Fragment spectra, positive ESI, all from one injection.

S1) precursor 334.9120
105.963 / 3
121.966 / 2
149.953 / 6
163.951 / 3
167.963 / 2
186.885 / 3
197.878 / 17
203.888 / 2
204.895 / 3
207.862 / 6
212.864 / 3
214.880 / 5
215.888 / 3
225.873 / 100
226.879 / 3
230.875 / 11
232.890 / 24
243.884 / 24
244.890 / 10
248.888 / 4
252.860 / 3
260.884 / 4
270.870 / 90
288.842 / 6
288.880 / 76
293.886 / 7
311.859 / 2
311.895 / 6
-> Reads as inorganic or metal-containing ion. RT 11.5 min.

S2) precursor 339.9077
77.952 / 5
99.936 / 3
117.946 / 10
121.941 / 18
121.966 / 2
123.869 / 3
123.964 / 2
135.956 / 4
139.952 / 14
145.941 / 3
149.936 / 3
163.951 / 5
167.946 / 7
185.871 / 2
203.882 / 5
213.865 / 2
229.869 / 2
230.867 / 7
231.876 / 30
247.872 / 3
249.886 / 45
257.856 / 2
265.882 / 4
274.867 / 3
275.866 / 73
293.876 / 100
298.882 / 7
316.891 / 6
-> Reads as inorganic or metal-containing ion. RT 11.2 min.

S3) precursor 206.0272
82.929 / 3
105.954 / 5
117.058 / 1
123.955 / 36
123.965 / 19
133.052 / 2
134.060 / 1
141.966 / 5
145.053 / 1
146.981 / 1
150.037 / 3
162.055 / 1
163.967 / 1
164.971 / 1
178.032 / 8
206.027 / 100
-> Reads as inorganic or metal-containing ion. RT 11.2 min.

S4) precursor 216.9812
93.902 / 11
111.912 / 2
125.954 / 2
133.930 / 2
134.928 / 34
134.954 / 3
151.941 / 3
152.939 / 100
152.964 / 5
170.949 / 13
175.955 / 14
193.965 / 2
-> Reads as inorganic or metal-containing ion. RT 11.5 min.

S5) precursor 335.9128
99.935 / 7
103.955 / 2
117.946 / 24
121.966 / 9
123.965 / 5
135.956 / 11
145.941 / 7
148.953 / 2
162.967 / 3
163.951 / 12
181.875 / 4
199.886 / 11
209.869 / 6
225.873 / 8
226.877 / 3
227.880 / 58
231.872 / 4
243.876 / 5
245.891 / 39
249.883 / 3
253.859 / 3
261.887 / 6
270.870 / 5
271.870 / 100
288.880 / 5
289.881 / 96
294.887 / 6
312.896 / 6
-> Reads as inorganic or metal-containing ion. RT 11.1 min.

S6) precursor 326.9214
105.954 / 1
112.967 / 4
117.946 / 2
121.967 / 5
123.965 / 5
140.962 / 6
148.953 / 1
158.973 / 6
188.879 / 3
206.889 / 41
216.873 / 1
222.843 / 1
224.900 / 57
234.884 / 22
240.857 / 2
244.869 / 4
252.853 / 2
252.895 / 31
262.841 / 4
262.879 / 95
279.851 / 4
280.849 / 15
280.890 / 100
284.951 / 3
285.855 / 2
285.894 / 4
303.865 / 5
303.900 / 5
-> Reads as inorganic or metal-containing ion. RT 11.2 min.

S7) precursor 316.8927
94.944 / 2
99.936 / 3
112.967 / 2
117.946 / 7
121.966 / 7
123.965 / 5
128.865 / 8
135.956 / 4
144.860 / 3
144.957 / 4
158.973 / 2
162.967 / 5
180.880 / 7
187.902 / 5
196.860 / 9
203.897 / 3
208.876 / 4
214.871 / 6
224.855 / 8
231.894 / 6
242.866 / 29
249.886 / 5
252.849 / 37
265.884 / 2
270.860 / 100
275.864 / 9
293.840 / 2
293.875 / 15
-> Reads as inorganic or metal-containing ion. RT 11.4 min.

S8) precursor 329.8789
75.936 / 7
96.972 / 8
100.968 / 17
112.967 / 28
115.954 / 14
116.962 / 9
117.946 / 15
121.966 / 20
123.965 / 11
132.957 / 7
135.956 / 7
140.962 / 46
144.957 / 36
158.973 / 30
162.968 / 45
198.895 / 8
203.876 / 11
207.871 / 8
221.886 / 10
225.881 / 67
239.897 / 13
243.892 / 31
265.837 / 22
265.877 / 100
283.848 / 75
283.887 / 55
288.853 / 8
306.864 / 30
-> Reads as inorganic or metal-containing ion. RT 11.4 min.

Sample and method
Instrument: Q Exactive
Preparation in this study: Siderophore standard mixtures with or without mixed metal addition, measured at pH 2 and pH 8 on a Q Exactive; QC, blank and wash runs included.
Sample metadata: material: siderophore standard mixture; setting: pH 2; dose: 100; run type: standard; treatment: mixed metals added (Zn, Fe, Cu, Co, Ni, Mn)
Dataset: Siderophore Standard Mixture with mixed metal additions (Cu,Zn,Fe,Ni,Co,Mn)
Keywords: metal addition, siderophore, ionophore, copper, iron, zinc
